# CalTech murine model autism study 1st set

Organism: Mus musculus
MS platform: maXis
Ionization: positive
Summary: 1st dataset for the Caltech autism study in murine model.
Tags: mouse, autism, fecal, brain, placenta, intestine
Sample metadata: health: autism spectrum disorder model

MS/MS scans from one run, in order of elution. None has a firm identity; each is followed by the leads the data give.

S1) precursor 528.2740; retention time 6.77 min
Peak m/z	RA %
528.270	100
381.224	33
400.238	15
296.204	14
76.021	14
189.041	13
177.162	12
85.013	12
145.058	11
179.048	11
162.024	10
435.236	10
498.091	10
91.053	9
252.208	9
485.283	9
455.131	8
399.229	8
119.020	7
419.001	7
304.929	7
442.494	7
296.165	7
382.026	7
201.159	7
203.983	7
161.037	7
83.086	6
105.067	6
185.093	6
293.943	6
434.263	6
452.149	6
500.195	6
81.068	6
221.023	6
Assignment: Precursor loses C5H7NO3 to 399.229. Small ions: 83.086 C6H11+.

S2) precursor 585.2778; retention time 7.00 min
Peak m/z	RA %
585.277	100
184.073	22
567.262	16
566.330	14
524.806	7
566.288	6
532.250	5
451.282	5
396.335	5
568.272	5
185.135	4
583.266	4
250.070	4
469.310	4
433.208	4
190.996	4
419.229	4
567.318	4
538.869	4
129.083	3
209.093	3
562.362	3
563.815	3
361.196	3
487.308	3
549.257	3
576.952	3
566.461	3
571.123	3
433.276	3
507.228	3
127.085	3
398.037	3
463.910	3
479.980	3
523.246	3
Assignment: Precursor loses 2 H2O to 549.257, C6H6 to 507.228.

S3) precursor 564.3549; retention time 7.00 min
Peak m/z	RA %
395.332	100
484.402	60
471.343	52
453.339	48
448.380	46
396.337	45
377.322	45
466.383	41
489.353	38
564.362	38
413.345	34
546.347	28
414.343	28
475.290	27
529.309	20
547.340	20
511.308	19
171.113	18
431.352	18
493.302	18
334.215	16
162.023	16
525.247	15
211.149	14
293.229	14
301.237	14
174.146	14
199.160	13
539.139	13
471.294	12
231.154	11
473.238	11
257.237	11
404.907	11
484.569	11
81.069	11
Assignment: The ion is C28H54NO8S+. This ion alone may not settle the call.

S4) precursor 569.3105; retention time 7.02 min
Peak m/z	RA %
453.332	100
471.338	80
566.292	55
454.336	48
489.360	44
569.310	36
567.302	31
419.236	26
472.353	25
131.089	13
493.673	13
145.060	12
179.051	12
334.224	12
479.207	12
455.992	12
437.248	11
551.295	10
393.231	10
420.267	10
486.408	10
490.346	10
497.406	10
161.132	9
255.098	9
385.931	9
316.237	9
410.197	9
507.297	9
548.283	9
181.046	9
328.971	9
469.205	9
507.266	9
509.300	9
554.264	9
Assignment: The ion is C28H50NaO8S+. A better scan would help confirm this. Some main peaks are unassigned, so the spectrum may be mixed.

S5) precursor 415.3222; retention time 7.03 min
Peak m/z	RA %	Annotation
397.310	100	C27H41O2+
415.321	42	C27H43O3+ precursor
255.216	15
398.303	12
203.187	10
129.073	8
241.195	8	C18H25+
413.237	7
187.152	6
254.200	6
395.296	6
109.101	5	C8H13+
161.138	5
413.283	5
335.000	5
270.941	5
157.108	4
254.180	4
400.317	4
372.966	4
179.005	4
359.191	4
193.997	4
207.952	4
390.222	4
119.086	4
136.064	4
339.123	4
285.251	4
130.052	4
213.159	4
313.137	4
141.085	4
196.143	4
282.208	4
159.118	3
Assignment: Ion formula probably C27H43O3+.

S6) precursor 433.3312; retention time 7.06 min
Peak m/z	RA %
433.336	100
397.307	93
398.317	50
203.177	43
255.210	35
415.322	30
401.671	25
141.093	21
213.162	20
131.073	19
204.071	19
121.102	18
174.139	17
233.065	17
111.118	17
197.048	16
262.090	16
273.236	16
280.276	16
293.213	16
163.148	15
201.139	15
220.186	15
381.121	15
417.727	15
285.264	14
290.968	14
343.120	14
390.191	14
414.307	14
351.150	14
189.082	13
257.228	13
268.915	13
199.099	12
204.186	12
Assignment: Precursor loses 2 H2O to 397.307. Small ions: 163.148 C12H19+.

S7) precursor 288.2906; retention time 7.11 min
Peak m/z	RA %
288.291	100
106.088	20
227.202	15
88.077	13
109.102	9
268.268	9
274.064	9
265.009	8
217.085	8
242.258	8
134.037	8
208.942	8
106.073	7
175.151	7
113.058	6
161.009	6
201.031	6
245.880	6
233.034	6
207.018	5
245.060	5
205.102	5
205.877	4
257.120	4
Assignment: Ion formula probably C17H38NO2+. A better scan would help confirm this.

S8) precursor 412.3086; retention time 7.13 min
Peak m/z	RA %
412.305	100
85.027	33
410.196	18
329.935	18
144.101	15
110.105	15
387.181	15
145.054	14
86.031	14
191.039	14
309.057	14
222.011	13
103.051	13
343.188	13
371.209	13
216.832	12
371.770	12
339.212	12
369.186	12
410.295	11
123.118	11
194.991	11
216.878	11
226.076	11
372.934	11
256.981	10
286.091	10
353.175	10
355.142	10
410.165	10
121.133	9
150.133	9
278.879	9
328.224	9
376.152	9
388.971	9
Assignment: Ion formula probably C23H42NO5+. A better scan would help confirm this. Some main peaks are unassigned, so the spectrum may be mixed.
